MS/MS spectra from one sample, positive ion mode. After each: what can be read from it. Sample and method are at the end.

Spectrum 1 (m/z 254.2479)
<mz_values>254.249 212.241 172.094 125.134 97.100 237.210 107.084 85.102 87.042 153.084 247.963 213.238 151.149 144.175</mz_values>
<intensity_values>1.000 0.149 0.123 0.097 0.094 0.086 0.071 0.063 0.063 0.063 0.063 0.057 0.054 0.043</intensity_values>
Tentative composition C16H32NO+. It comes off at 831 s.

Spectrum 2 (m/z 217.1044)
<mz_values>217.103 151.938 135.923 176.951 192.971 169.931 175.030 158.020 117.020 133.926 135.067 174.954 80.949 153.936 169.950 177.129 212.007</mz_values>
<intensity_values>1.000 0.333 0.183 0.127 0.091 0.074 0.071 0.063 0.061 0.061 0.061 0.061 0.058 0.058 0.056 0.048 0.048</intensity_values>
Reads as inorganic or metal-containing ion. This scan alone may not settle the call. Estimated probability 0.75. It comes off at 830 s.

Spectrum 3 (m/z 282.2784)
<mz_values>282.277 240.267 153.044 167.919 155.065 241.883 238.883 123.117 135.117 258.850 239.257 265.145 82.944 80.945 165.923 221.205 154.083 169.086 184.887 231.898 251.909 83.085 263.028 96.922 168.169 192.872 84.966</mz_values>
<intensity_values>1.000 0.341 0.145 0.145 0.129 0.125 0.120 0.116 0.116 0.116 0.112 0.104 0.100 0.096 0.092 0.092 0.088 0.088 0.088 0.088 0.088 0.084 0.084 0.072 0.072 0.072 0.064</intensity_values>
Tentative composition C18H36NO+. It comes off at 834 s.

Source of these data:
Mass spectrometer: maXis
This injection: run type: blank
Dataset: CalTech murine model autism study 1st set
